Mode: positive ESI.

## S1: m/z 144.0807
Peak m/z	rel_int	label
90.0480	8
91.0546	19	C7H7+ loss of C3H3N
102.0448	4
103.0541	3	C8H7+ loss of C2H3N
105.0456	4
115.0544	44	C9H7+ loss of CH3N
116.0538	9
117.0583	59	C8H7N+•
118.0639	5
126.0468	5
127.0543	8	C10H7+ loss of NH3
128.0475	9
129.0595	3
142.0644	15
144.0797	100	C10H10N+ precursor
Assignment: Tentative composition C10H10N+. Another ion of the same compound would help confirm this. Estimated probability 0.78. Observed at 1.2 min.

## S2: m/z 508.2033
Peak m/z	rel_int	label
120.0810	92	C8H10N+
121.0839	8
131.0499	3
149.0608	7	C9H9O2+
166.0863	100	C9H12NO2+
167.0908	11
Assignment: Tentative composition C21H34NO13+. Another ion of the same compound would help confirm this. Estimated probability 0.73. Observed at 0.5 min.

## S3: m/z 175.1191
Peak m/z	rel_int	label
70.0656	100	C4H8N+
71.0521	3
71.0703	7
82.0663	3
97.0771	4
98.0573	5
112.0869	4	C5H10N3+ loss of CH5NO2
116.0713	18	C5H10NO2+ (*CCCC(N)C(=O)O)
130.0973	42	C5H12N3O+ loss of CH3NO
158.0938	5
175.1180	9	C6H15N4O2+ precursor
Assignment: [M+H]+ of C6H14N4O2, probably Arginine, NC(N)=NCCCC(N)C(=O)O. Estimated probability 0.85. Observed at 0.3 min.
Possible structures for C6H14N4O2 [M+H]+ (probability): Arginine, NC(N)=NCCCC(N)C(=O)O, p=0.85; something else, p=0.15

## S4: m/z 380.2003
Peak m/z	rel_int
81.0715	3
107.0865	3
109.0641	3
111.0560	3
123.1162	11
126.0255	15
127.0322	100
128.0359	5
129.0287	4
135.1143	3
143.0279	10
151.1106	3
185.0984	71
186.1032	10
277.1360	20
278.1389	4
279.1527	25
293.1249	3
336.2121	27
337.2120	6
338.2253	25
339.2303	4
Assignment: Ranked ion formulas (unconfirmed): C19H30N3O3S+, score 0.13. Observed at 4.2 min.

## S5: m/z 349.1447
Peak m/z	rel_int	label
107.0493	15	C7H7O+
121.0650	9	C8H9O+
133.0646	14	C9H9O+
145.0648	3
163.0759	2
171.0807	5	C12H11O+
210.0679	26	C14H10O2+•
211.0738	11
223.0757	100	C15H11O2+
224.0804	17
237.0916	55	C16H13O2+
237.1264	3
238.0943	9
247.1123	3
250.0998	4
252.0761	3
265.0868	55	C17H13O3+ loss of C5H8O
265.1223	96	C18H17O2+ loss of C4H4O2
266.0899	8
266.1255	17
279.1019	8	C18H15O3+ loss of C4H6O
307.1331	17	C20H19O3+ loss of C2H2O
Assignment: Tentative composition C22H21O4+. Estimated probability 0.86. Observed at 4.3 min.

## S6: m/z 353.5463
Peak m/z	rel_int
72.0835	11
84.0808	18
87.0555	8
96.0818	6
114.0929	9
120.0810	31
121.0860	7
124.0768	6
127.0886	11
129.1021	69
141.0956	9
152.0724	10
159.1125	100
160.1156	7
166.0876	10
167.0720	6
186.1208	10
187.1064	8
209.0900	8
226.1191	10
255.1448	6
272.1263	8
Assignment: Small ions: 129.1021 C6H13N2O+, 120.0810 C8H10N+, 87.0555 C3H7N2O+, 84.0808 C5H10N+. Commonly read as 120.0810 (phenylalanine immonium), 84.0808 (lysine or pipecolate immonium), though other structures fit. Observed at 3.3 min.

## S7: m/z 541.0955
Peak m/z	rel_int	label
150.0766	5
271.0610	23	C15H11O5+
272.0660	4
293.0429	100	C15H10NaO5+
294.0458	16
345.0274	7
363.0389	7
455.0957	11	C21H20NaO10+ loss of C3H2O3
456.0990	3
497.1091	3
541.0988	26	C24H22NaO13+ precursor
Assignment: Likely Malonylgenistin, O=C(O)CC(=O)OCC1OC(Oc2cc(O)c3c(=O)c(-c4ccc(O)cc4)coc3c2)C(O)C(O)C1O or a close isomer (C24H22O13, [M+Na]+). Estimated probability 0.75. Observed at 4.2 min.
Possible structures for C24H22O13 [M+Na]+ (probability): Malonylgenistin, O=C(O)CC(=O)OCC1OC(Oc2cc(O)c3c(=O)c(-c4ccc(O)cc4)coc3c2)C(O)C(O)C1O, p=0.23; O=C(O)CC(=O)OCC1OC(Oc2cc(O)c3c(=O)cc(-c4ccc(O)cc4)oc3c2)C(O)C(O)C1O, p=0.16; something else, p=0.61

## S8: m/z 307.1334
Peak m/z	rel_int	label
98.9754	3
105.0701	12	C8H9+
133.0649	100	C9H9O+
134.0679	11
189.0229	3
205.0173	5
207.0335	7
223.0285	9
223.0761	18	C15H11O2+ loss of C5H8O
224.0780	3
225.0436	13
231.0334	7
237.0910	5	C16H13O2+ loss of C4H6O
241.0389	5
247.0285	6
249.0437	38
250.0474	5
265.0394	7
265.1223	5	C18H17O2+ loss of C2H2O
267.0544	40
268.0571	5
283.0494	5
Assignment: Tentative composition C20H19O3+. Estimated probability 0.54. Observed at 4.3 min.

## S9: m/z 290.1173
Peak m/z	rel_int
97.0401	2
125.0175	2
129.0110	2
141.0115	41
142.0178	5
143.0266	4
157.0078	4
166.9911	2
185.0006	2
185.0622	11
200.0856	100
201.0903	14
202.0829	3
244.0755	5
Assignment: Ranked ion formulas (unconfirmed): C11H20N3O4S+, score 0.73. Top candidate: [M+H]+ of C11H19N3O4S. If C11H20N3O4S+: peaks explained: 244.0755 C9H14N3O3S+, 200.0856 C8H14N3OS+, 143.0266 C5H7N2OS+, 141.0115 C5H5N2OS+. Observed at 0.4 min.

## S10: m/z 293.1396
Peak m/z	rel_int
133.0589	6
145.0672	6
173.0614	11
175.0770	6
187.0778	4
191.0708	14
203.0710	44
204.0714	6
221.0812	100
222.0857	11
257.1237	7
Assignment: Ranked ion formulas (unconfirmed): C16H21O5+, score 0.48. Observed at 4.6 min.

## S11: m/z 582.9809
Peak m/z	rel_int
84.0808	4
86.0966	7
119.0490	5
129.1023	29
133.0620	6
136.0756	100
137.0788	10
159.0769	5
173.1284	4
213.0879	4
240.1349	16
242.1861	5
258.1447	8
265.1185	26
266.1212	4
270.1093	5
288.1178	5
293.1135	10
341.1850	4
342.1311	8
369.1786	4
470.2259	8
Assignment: Small ions: 136.0756 C8H10NO+, 129.1023 C6H13N2O+, 86.0966 C5H12N+. Commonly read as 136.0756 (tyrosine immonium), though other structures fit. Observed at 3.7 min.

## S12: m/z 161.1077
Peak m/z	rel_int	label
91.0541	4
115.0541	17	C9H7+ loss of CH6N2
117.0689	21
118.0670	3
128.0529	4
142.0659	4
143.0731	40	C10H9N+•
144.0804	100	C10H10N+ loss of NH3
145.0838	10
155.0604	12
Assignment: [M+H]+ of C10H12N2, probably Tryptamine, NCCc1c[nH]c2ccccc12. Estimated probability 0.83. Observed at 1.2 min.
Possible structures for C10H12N2 [M+H]+ (probability): Tryptamine, NCCc1c[nH]c2ccccc12, p=0.83; something else, p=0.17

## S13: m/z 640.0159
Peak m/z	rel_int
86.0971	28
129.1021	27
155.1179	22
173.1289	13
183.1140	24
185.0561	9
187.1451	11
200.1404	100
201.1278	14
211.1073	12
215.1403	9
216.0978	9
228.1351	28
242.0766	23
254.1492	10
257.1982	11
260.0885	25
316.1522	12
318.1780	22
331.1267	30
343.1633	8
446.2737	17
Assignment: Small ions: 173.1289 C8H17N2O2+, 155.1179 C8H15N2O+, 129.1021 C6H13N2O+, 86.0971 C5H12N+. Commonly read as 86.0971 (leucine or isoleucine immonium), though other structures fit. Observed at 4.0 min.

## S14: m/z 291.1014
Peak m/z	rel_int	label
73.0109	8	C3H5S+
84.0443	24	C4H6NO+
99.0260	9	C5H7S+
102.0553	4
116.0537	10	C5H10NS+
130.0495	15	C5H8NO3+
145.0318	100	C6H9O2S+
146.0358	6
147.0279	5	C5H7O5+
162.0610	9
182.0652	2
228.0722	2
Assignment: Tentatively CC=CSCC(NC(=O)CCC(N)C(=O)O)C(=O)O (C11H18N2O5S, [M+H]+). Estimated probability 0.65. Observed at 1.0 min.
Possible structures for C11H18N2O5S [M+H]+ (probability): CC=CSCC(NC(=O)CCC(N)C(=O)O)C(=O)O, p=0.65; something else, p=0.35

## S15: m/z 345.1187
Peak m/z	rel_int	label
119.0496	4
137.0600	16	C8H9O2+
141.0545	3
165.0551	48	C9H9O3+
166.0618	3
183.0651	100	C9H11O4+
184.0688	9
219.0195	2
237.0254	2
287.0245	3
287.0560	19
343.0101	2
Assignment: [M+H]+ of C15H20O9; a weak lead is Annphenone, COc1cc(OC2OC(CO)C(O)C(O)C2O)cc(O)c1C(C)=O or something close to it. Likely class: Organooxygen compounds. Estimated probability 0.52. Observed at 3.7 min.
Possible structures for C15H20O9 [M+H]+ (probability): Annphenone, COc1cc(OC2OC(CO)C(O)C(O)C2O)cc(O)c1C(C)=O, p=0.16; pleoside, COc1cc(O)c(C(C)=O)c(OC2OC(CO)C(O)C(O)C2O)c1, p=0.10; something else, p=0.74

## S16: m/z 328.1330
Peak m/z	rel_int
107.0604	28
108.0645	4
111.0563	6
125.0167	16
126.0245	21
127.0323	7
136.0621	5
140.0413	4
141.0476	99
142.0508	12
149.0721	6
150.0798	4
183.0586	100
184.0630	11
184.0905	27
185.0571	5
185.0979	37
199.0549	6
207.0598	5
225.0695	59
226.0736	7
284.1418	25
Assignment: Precursor loses CO2 to 284.1418. Small ions: 107.0604 C6H7N2+. Ranked ion formulas (unconfirmed): C14H22N3O4S+, score 0.49. Observed at 0.4 min.

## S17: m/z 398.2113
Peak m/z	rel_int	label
107.0856	6	C8H11+
120.0802	6	C8H10N+
123.1165	23	C9H15+
126.0258	4
127.0323	81	C5H7N2S+
128.0333	11
165.0489	7	C8H9N2S+
166.0559	9
167.0638	17	C8H11N2S+
168.0673	5
181.0827	7
183.0614	7
209.0757	11
277.1364	14	C15H21N2OS+
295.1477	100	C15H23N2O2S+
296.1471	34
297.1459	4
311.1426	11	C15H23N2O3S+ loss of C4H9NO
315.1128	9
336.2141	11
354.2225	34	C18H32N3O2S+ loss of CO2
355.2250	7
Assignment: Tentative composition C19H32N3O4S+. Estimated probability 0.67. Observed at 3.4 min.
Possible structures for C19H31N3O4S [M+H]+ (probability): COCCNC(=O)CC1c2nc(N)sc2CC2C(C)(CO)C(O)CCC12C, p=0.17; something else, p=0.83

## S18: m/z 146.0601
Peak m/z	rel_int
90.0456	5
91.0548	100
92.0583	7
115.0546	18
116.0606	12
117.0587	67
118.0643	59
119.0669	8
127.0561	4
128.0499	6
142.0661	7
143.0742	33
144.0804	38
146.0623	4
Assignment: Ion formula C9H8NO+; adduct and structure open. This scan alone may not settle the call. Observed at 0.9 min.

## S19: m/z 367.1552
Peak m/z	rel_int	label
107.0492	30	C7H7O+
121.0647	11	C8H9O+
133.0648	49	C9H9O+
134.0669	5
145.0650	27	C10H9O+
159.0809	17	C11H11O+
161.0961	18	C11H13O+
171.0807	12	C12H11O+
189.0908	6	C12H13O2+
210.0680	18	C14H10O2+•
211.0745	8	C14H11O2+
213.0914	26	C14H13O2+
223.0757	80	C15H11O2+
224.0796	13
237.0911	36	C16H13O2+
238.0957	7
265.0864	72	C17H13O3+
265.1226	100	C18H17O2+
266.0891	10
266.1258	18
279.1014	8	C18H15O3+ loss of C4H8O2
307.1335	25	C20H19O3+ loss of C2H4O2
Assignment: Tentative composition C22H23O5+. Another ion of the same compound would help confirm this. Estimated probability 0.73. Observed at 4.3 min.

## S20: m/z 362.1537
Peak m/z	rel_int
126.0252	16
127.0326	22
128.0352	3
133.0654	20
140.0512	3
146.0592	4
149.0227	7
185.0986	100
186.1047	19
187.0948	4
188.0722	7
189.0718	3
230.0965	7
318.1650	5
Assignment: Ranked ion formulas (unconfirmed): C18H24N3O3S+, score 0.75. Top candidate: [M+H]+ of C18H23N3O3S. If C18H24N3O3S+: fragments: 318.1650 C17H24N3OS+, 149.0227 C8H5O3+, 146.0592 C9H8NO+, 133.0654 C9H9O+, 127.0326 C5H7N2S+. Observed at 0.9 min.

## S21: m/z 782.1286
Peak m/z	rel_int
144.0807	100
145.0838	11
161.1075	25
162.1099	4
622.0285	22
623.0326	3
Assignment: Small ions: 161.1075 C10H13N2+, 144.0807 C10H10N+. Observed at 1.2 min.

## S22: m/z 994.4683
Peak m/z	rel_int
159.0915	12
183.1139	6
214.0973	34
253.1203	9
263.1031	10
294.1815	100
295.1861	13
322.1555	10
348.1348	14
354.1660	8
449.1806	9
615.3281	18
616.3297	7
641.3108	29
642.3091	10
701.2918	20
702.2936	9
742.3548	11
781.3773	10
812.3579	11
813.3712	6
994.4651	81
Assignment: Small ions: 159.0915 C10H11N2+. Observed at 4.8 min.

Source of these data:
Source given for the study: food metagenome
Instrument: maXis
Sample: food category: food_source_fungi; material: Mushrooms_cooked_from_fresh_NS_as_to_fat_added_in_cooking; setting: solid material, frozen; extract: ethanol-water (19:1); method: C18 reverse phase UHPLC, ESI positive, Bruker maXis impact HD
Project: GFOP - Food - Beverage - Data set 1
